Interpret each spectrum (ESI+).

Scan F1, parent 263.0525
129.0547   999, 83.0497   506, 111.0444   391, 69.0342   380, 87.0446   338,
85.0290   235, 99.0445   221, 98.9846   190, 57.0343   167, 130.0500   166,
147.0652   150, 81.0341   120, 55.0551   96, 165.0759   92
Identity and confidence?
Tentatively Sorbitol-6-phosphate, O=P(O)(O)OCC(O)C(O)C(O)C(O)CO (C6H15O9P, [M+H]+). Class: Organic phosphoric acids and derivatives. Elutes at 18 s.
Peak assignments: m/z 55.0551 C4H7+ | m/z 57.0343 C3H5O+ | m/z 69.0342 C4H5O+ | m/z 81.0341 C5H5O+ | m/z 83.0497 C5H7O+ | m/z 85.0290 C4H5O2+ | m/z 87.0446 C4H7O2+ | m/z 98.9846 H4O4P+ | m/z 99.0445 C5H7O2+ | m/z 111.0444 C6H7O2+ | m/z 129.0547 C6H9O3+ | m/z 165.0759 C6H13O5+ (H3PO4 lost)
Structure candidates for C6H15O9P [M+H]+, most likely first: Sorbitol-6-phosphate, O=P(O)(O)OCC(O)C(O)C(O)C(O)CO: 63% | O=P(O)(O)OC(CO)C(O)C(O)C(O)CO: 12% | other: 25%

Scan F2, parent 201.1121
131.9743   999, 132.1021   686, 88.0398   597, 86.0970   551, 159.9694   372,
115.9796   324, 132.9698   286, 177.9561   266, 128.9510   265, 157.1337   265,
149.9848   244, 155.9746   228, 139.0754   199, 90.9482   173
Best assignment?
Small ions: 132.1021 C6H14NO2+. Elutes at 32 s.

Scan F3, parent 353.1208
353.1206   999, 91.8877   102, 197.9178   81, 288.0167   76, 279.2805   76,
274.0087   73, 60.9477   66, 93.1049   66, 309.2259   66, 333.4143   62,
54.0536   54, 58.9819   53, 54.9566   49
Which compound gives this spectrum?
The ion is C15H22NaO8+. Another ion of the same compound would help confirm this. Elutes at 62 s.

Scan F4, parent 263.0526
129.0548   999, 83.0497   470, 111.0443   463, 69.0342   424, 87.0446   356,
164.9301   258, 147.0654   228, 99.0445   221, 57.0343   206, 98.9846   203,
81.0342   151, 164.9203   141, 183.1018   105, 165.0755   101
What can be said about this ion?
Tentatively Sorbitol-6-phosphate, O=P(O)(O)OCC(O)C(O)C(O)C(O)CO (C6H15O9P, [M+H]+). Class: Organic phosphoric acids and derivatives. Elutes at 88 s.
Peak assignments: m/z 57.0343 C3H5O+ | m/z 69.0342 C4H5O+ | m/z 81.0342 C5H5O+ | m/z 83.0497 C5H7O+ | m/z 87.0446 C4H7O2+ | m/z 98.9846 H4O4P+ | m/z 99.0445 C5H7O2+ | m/z 111.0443 C6H7O2+ | m/z 129.0548 C6H9O3+ | m/z 165.0755 C6H13O5+ (H3PO4 lost)
Structure candidates for C6H15O9P [M+H]+, most likely first: Sorbitol-6-phosphate, O=P(O)(O)OCC(O)C(O)C(O)C(O)CO: 64% | O=P(O)(O)OC(CO)C(O)C(O)C(O)CO: 12% | other: 24%

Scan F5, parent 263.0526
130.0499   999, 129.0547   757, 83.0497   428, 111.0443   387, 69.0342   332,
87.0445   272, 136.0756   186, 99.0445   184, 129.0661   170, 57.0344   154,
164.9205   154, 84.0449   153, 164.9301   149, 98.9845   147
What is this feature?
Tentatively Sorbitol-6-phosphate, O=P(O)(O)OCC(O)C(O)C(O)C(O)CO (C6H15O9P, [M+H]+). Elutes at 120 s.
Peak assignments: m/z 57.0344 C3H5O+ | m/z 69.0342 C4H5O+ | m/z 83.0497 C5H7O+ | m/z 87.0445 C4H7O2+ | m/z 98.9845 H4O4P+ | m/z 99.0445 C5H7O2+ | m/z 111.0443 C6H7O2+ | m/z 129.0547 C6H9O3+
Structure candidates for C6H15O9P [M+H]+, most likely first: Sorbitol-6-phosphate, O=P(O)(O)OCC(O)C(O)C(O)C(O)CO: 62% | O=P(O)(O)OC(CO)C(O)C(O)C(O)CO: 12% | other: 26%

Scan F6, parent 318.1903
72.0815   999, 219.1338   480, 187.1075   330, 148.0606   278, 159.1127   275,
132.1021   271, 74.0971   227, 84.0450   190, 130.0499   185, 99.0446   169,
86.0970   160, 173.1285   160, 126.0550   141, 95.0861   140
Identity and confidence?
Tentatively the lipid CAR 8:1;O2 (C15H27NO6, [M+H]+). This scan alone may not settle the call. Elutes at 138 s.
Peak assignments: m/z 72.0815 C4H10N+ | m/z 74.0971 C4H12N+ | m/z 84.0450 C4H6NO+ | m/z 86.0970 C5H12N+ | m/z 95.0861 C7H11+ | m/z 99.0446 C5H7O2+ | m/z 126.0550 C6H8NO2+ | m/z 130.0499 C5H8NO3+ | m/z 132.1021 C6H14NO2+ | m/z 148.0606 C5H10NO4+

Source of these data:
Source: Homo sapiens
Instrument: Q Exactive
Study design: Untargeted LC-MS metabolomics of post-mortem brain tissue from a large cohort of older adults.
Material: brain tissue
Study: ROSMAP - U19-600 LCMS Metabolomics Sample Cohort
